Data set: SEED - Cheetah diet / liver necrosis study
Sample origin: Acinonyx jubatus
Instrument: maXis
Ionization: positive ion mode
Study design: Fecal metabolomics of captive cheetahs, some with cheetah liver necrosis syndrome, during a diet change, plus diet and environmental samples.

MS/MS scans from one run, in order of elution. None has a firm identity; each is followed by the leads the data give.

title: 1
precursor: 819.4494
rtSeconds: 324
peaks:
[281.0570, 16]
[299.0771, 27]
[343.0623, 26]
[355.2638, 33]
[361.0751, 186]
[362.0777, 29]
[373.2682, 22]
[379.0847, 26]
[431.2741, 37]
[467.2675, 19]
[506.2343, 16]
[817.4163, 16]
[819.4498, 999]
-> [M+Na]+ of C42H68O14; a weak lead is Soyasaponin III, CC1(C)CC(O)C2(C)CCC3(C)C(=CCC4C5(C)CCC(OC6OC(C(=O)O)C(O)C(O)C6OC6OC(CO)C(O)C(O)C6O)C(C)(CO)C5CCC43C)C2C1 or something close to it.
Structure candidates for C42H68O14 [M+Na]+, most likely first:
Soyasaponin III, CC1(C)CC(O)C2(C)CCC3(C)C(=CCC4C5(C)CCC(OC6OC(C(=O)O)C(O)C(O)C6OC6OC(CO)C(O)C(O)C6O)C(C)(CO)C5CCC43C)C2C1: 53%
CC1(C)CC2C3=CCC4C5(C)CCC(OC6OC(C(=O)O)C(O)C(O)C6OC6OC(CO)C(O)C(O)C6O)C(C)(CO)C5CCC4(C)C3(C)CCC2(C)CC1O: 6%
CC1(C)CCC2(C(=O)O)CCC3(C)C(CCC4C5(C)CCCC(C)(OC6OC(C(=O)O)C(O)C(O)C6OC6OC(CO)C(O)C(O)C6O)C5CCC43C)C2(C)C1: 5%
CC1(C)CCC2(CO)C(O)CC3(C)C(=CCC4C5(C)CCC(OC6OC(C(=O)O)C(O)C(O)C6OC6OC(CO)C(O)C(O)C6O)C(C)(C)C5CCC43C)C2C1: 3%
other: 33%
Peak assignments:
m/z 343.0623 C12H16NaO10+
m/z 361.0751 C14H17O11+
m/z 373.2682 C22H38NaO3+
m/z 431.2741 C24H40NaO5+
m/z 819.4498 precursor

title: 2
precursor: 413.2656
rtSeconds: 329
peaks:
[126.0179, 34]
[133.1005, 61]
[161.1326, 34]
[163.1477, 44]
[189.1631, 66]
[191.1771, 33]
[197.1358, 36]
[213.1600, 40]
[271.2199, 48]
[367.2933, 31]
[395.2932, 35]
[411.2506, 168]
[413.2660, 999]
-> Best ion formula, uncertain: C24H38NaO4+.

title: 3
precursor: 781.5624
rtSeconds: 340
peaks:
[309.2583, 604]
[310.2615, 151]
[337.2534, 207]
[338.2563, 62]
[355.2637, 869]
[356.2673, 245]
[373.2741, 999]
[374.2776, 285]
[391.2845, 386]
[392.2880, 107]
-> Composition C48H77O8+; not identified further. This scan alone may not settle the call.

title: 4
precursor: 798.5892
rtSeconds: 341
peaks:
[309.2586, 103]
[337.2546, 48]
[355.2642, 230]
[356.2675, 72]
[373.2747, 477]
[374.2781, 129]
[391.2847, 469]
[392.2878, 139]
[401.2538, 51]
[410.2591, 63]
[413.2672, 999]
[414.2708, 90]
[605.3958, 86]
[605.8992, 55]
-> Best ion formula, uncertain: C48H80NO8+. Another ion of the same compound would help confirm this.
Peak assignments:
m/z 373.2747 C27H35N+•
m/z 413.2672 C26H37O4+

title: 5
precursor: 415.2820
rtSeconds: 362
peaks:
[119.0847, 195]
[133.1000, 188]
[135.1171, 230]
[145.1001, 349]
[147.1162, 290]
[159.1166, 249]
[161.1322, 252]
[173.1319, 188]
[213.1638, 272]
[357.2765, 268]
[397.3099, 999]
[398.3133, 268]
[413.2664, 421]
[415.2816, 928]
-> Composition C24H40NaO4+; not identified further.
Peak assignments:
m/z 119.0847 C9H11+
m/z 133.1000 C10H13+
m/z 135.1171 C10H15+
m/z 145.1001 C11H13+
m/z 147.1162 C11H15+
m/z 159.1166 C12H15+
m/z 161.1322 C12H17+
m/z 173.1319 C13H17+
m/z 213.1638 C16H21+
m/z 415.2816 precursor

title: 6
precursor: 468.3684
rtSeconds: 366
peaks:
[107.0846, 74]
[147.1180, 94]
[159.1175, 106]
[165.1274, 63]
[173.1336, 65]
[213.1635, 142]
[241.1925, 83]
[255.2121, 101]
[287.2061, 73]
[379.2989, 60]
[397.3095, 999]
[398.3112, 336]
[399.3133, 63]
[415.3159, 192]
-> Likely trihydroxycholestanoic acid, CC(CCCC(C)C1CCC2C3C(O)CC4CC(O)CCC4(C)C3CC(O)C12C)C(=O)O or a close isomer (C27H46O5, [M+NH4]+). This scan alone may not settle the call.
Structure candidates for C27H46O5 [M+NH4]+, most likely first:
trihydroxycholestanoic acid, CC(CCCC(C)C1CCC2C3C(O)CC4CC(O)CCC4(C)C3CC(O)C12C)C(=O)O: 10%
CCCC1C(O)C2C(CC(O)C3(C)C(C(C)CCC(=O)O)CCC23)C2(C)CCC(O)CC12: 6%
1beta,3alpha,7alpha-trihydroxy-5beta-cholestan-26-oic acid, CC(CCCC(C)C1CCC2C3C(O)CC4CC(O)CC(O)C4(C)C3CCC12C)C(=O)O: 5%
CC(CCCC(C)C1CC(O)C2C3C(O)CC4CC(O)CCC4(C)C3CCC12C)C(=O)O: 4%
other: 75%
Peak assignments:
m/z 107.0846 C8H11+
m/z 165.1274 C11H17O+
m/z 213.1635 C16H21+
m/z 379.2989 C27H39O+ (H11NO4 lost)
m/z 397.3095 C27H41O2+ (H9NO3 lost)

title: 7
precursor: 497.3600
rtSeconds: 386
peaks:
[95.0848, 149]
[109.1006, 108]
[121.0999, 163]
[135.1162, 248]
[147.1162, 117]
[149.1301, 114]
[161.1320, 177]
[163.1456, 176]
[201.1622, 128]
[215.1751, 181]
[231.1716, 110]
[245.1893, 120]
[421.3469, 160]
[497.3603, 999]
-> Best ion formula, uncertain: C32H49O4+. This scan alone may not settle the call.
Peak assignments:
m/z 95.0848 C7H11+
m/z 109.1006 C8H13+
m/z 121.0999 C9H13+
m/z 135.1162 C10H15+
m/z 147.1162 C11H15+
m/z 161.1320 C12H17+
m/z 201.1622 C15H21+
m/z 245.1893 C17H25O+
m/z 421.3469 C30H45O+ (C2H4O3 lost)
m/z 497.3603 precursor

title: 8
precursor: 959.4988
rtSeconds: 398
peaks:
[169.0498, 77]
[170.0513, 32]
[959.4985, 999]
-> C49H76NaO17+; most likely C49H76O17 as [M+Na]+. No structure assigned. Another ion of the same compound would help confirm this.
Peak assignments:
m/z 169.0498 C8H9O4+
m/z 959.4985 precursor

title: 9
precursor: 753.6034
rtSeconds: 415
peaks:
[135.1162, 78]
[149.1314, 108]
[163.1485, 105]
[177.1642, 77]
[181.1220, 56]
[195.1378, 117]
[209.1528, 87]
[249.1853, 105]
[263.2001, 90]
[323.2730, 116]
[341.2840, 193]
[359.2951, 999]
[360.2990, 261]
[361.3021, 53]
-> Composition C48H81O6+; not identified further.

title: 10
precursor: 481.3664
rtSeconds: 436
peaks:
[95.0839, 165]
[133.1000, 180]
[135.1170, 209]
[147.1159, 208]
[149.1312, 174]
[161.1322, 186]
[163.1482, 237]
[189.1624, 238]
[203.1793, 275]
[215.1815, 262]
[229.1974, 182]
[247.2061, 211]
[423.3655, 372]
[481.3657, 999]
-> C30H50NaO3+; most likely C30H50O3 as [M+Na]+. No structure assigned.
Peak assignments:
m/z 133.1000 C10H13+
m/z 135.1170 C10H15+
m/z 147.1159 C11H15+
m/z 149.1312 C11H17+
m/z 161.1322 C12H17+
m/z 163.1482 C12H19+
m/z 189.1624 C14H21+
m/z 203.1793 C15H23+
m/z 481.3657 precursor

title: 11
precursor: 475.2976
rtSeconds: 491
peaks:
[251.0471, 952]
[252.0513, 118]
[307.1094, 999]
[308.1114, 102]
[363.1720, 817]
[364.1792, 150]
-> C28H44O4P+; most likely C28H43O4P as [M+H]+. No structure assigned.
Structure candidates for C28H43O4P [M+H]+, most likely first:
bis(2,4-ditert-butylphenyl) hydrogen phosphate, CC(C)(C)c1ccc(OP(=O)(O)Oc2ccc(C(C)(C)C)cc2C(C)(C)C)c(C(C)(C)C)c1: 30%
bis(2,6-ditert-butylphenyl) hydrogen phosphate, CC(C)(C)c1cccc(C(C)(C)C)c1OP(=O)(O)Oc1c(C(C)(C)C)cccc1C(C)(C)C: 7%
CC(C)(C)CC(C)(C)c1ccc(OP(=O)(O)Oc2ccc(C(C)(C)CC(C)(C)C)cc2)cc1: 4%
bis(3,5-ditert-butylphenyl) hydrogen phosphate, CC(C)(C)c1cc(OP(=O)(O)Oc2cc(C(C)(C)C)cc(C(C)(C)C)c2)cc(C(C)(C)C)c1: 3%
other: 56%
Peak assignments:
m/z 307.1094 C16H20O4P+
m/z 363.1720 C20H28O4P+
m/z 364.1792 C20H29O4P+•

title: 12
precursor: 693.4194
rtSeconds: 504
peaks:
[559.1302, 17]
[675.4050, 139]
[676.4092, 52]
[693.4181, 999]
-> Best ion formula, uncertain: C36H62NaO11+.
Peak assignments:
m/z 675.4050 C36H60NaO10+ (H2O lost)
m/z 693.4181 precursor

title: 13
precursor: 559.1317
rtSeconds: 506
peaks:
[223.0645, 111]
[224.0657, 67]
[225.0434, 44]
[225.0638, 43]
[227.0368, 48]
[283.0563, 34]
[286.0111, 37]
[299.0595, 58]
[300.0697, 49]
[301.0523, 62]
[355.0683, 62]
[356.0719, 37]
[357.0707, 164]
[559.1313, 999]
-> Likely siloxane background ion. This scan alone may not settle the call.

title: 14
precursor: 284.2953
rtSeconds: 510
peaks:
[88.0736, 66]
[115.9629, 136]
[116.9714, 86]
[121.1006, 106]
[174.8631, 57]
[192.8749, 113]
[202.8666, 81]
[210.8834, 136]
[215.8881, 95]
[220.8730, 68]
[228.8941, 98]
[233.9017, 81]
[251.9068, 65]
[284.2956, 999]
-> Likely inorganic or metal-containing ion.

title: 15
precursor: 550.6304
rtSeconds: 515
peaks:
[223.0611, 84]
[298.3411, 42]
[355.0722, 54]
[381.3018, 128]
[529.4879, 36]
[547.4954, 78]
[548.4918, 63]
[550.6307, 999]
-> Likely siloxane background ion.

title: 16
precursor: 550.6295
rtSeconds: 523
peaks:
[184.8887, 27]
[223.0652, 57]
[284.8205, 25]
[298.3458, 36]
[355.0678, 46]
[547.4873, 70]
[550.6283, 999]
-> Likely siloxane background ion.

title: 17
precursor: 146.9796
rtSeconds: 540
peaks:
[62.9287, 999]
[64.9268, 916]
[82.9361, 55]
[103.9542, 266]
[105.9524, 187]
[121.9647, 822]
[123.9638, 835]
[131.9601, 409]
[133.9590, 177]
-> Likely inorganic or metal-containing ion.

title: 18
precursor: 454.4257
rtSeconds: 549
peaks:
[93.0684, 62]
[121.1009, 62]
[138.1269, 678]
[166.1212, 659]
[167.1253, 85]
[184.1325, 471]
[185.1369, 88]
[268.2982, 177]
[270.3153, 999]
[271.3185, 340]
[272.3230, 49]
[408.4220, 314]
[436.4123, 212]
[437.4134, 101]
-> [M+H]+ of C28H55NO3; a weak lead is 10-(octadecylamino)-10-oxodecanoic acid, CCCCCCCCCCCCCCCCCCNC(=O)CCCCCCCCC(=O)O or something close to it.
Structure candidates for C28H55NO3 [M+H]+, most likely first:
10-(octadecylamino)-10-oxodecanoic acid, CCCCCCCCCCCCCCCCCCNC(=O)CCCCCCCCC(=O)O: 69%
other: 31%
Peak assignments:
m/z 121.1009 C9H13+
m/z 138.1269 C9H16N+
m/z 166.1212 C10H16NO+
m/z 184.1325 C10H18NO2+
m/z 268.2982 C18H38N+
m/z 270.3153 C18H40N+
m/z 436.4123 C28H54NO2+ (H2O lost)

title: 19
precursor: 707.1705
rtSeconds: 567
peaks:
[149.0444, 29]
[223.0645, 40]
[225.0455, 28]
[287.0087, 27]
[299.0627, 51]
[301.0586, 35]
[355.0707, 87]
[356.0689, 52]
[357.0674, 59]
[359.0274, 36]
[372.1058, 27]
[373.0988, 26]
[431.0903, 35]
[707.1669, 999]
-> Likely siloxane background ion. This scan alone may not settle the call.

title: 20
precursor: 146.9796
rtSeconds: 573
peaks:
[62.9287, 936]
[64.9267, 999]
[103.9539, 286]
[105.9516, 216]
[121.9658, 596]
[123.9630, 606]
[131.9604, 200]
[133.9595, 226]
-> Likely inorganic or metal-containing ion.

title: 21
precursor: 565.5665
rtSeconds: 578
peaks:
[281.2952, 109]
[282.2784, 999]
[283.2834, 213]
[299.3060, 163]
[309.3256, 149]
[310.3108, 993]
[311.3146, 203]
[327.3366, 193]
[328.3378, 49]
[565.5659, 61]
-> Likely N-[2-(hexadecanoylamino)ethyl]octadecanamide, CCCCCCCCCCCCCCCCCC(=O)NCCNC(=O)CCCCCCCCCCCCCCC or a close isomer (C36H72N2O2, [M+H]+).
Structure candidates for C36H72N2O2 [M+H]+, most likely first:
N-[2-(hexadecanoylamino)ethyl]octadecanamide, CCCCCCCCCCCCCCCCCC(=O)NCCNC(=O)CCCCCCCCCCCCCCC: 73%
other: 27%
Peak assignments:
m/z 281.2952 C18H37N2+
m/z 282.2784 C18H36NO+
m/z 299.3060 C18H39N2O+
m/z 309.3256 C20H41N2+
m/z 327.3366 C20H43N2O+
m/z 565.5659 precursor

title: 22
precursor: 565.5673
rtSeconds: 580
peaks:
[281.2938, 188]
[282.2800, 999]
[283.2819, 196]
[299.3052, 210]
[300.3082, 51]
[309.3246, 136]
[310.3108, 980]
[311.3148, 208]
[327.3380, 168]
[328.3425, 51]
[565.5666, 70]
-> Best ion formula, uncertain: C36H73N2O2+. The call may need more than this one scan.

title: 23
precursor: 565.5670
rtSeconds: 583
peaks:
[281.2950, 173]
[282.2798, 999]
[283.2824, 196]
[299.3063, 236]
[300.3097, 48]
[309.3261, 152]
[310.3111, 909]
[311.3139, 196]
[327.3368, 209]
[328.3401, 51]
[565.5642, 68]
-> Best ion formula, uncertain: C36H73N2O2+. The call may need more than this one scan.

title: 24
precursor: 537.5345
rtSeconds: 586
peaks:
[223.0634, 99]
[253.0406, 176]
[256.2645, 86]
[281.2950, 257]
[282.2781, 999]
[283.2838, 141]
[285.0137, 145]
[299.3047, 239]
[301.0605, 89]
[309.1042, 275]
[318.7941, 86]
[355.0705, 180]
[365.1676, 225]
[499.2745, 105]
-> [M+H]+ of C34H68N2O2; a weak lead is N-[2-(hexadecanoylamino)ethyl]hexadecanamide, CCCCCCCCCCCCCCCC(=O)NCCNC(=O)CCCCCCCCCCCCCCC or something close to it.
Structure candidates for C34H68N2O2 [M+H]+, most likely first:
N-[2-(hexadecanoylamino)ethyl]hexadecanamide, CCCCCCCCCCCCCCCC(=O)NCCNC(=O)CCCCCCCCCCCCCCC: 58%
2-hexyl-N-[2-(2-hexyldecanoylamino)ethyl]decanamide, CCCCCCCCC(CCCCCC)C(=O)NCCNC(=O)C(CCCCCC)CCCCCCCC: 4%
other: 38%
Peak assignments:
m/z 281.2950 C18H37N2+
m/z 282.2781 C18H36NO+
m/z 299.3047 C18H39N2O+

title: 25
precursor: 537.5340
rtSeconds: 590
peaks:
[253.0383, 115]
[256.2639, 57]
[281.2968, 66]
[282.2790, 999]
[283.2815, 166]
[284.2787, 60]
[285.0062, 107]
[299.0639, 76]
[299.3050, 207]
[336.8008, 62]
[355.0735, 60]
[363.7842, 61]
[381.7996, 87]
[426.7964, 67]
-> [M+H]+ of C34H68N2O2; a weak lead is N-[2-(hexadecanoylamino)ethyl]hexadecanamide, CCCCCCCCCCCCCCCC(=O)NCCNC(=O)CCCCCCCCCCCCCCC or something close to it.
Structure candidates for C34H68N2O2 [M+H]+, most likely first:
N-[2-(hexadecanoylamino)ethyl]hexadecanamide, CCCCCCCCCCCCCCCC(=O)NCCNC(=O)CCCCCCCCCCCCCCC: 62%
other: 38%
Peak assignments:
m/z 282.2790 C18H36NO+
m/z 299.3050 C18H39N2O+

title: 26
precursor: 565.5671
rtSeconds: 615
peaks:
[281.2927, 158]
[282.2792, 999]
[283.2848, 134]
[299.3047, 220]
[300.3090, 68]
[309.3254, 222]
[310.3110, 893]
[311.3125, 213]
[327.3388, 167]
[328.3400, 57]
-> Likely N-[2-(hexadecanoylamino)ethyl]octadecanamide, CCCCCCCCCCCCCCCCCC(=O)NCCNC(=O)CCCCCCCCCCCCCCC or a close isomer (C36H72N2O2, [M+H]+).
Structure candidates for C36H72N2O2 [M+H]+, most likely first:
N-[2-(hexadecanoylamino)ethyl]octadecanamide, CCCCCCCCCCCCCCCCCC(=O)NCCNC(=O)CCCCCCCCCCCCCCC: 73%
other: 27%
Peak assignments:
m/z 281.2927 C18H37N2+
m/z 282.2792 C18H36NO+
m/z 299.3047 C18H39N2O+
m/z 309.3254 C20H41N2+

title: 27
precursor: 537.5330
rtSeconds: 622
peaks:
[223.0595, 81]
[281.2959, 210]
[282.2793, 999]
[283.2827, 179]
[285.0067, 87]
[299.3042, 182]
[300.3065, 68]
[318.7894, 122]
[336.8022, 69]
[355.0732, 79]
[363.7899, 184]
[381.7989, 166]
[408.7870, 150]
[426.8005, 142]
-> [M+H]+ of C34H68N2O2; a weak lead is N-[2-(hexadecanoylamino)ethyl]hexadecanamide, CCCCCCCCCCCCCCCC(=O)NCCNC(=O)CCCCCCCCCCCCCCC or something close to it.
Structure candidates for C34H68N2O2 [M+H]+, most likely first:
N-[2-(hexadecanoylamino)ethyl]hexadecanamide, CCCCCCCCCCCCCCCC(=O)NCCNC(=O)CCCCCCCCCCCCCCC: 64%
other: 36%
Peak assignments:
m/z 282.2793 C18H36NO+
m/z 299.3042 C18H39N2O+

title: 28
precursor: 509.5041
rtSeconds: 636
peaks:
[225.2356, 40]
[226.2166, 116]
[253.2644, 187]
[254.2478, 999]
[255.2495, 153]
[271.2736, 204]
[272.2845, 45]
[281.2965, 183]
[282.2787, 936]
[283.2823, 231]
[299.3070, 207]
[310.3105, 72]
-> Likely N-[2-(tetradecanoylamino)ethyl]hexadecanamide, CCCCCCCCCCCCCCCC(=O)NCCNC(=O)CCCCCCCCCCCCC or a close isomer (C32H64N2O2, [M+H]+). This scan alone may not settle the call.
Structure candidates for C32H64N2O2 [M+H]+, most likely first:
N-[2-(tetradecanoylamino)ethyl]hexadecanamide, CCCCCCCCCCCCCCCC(=O)NCCNC(=O)CCCCCCCCCCCCC: 71%
other: 29%
Peak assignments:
m/z 226.2166 C14H28NO+
m/z 254.2478 C16H32NO+
m/z 271.2736 C16H35N2O+
m/z 282.2787 C18H36NO+
m/z 310.3105 C20H40NO+

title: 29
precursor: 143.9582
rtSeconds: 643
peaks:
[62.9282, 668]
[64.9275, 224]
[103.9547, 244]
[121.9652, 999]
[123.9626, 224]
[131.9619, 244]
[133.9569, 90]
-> Likely inorganic or metal-containing ion.
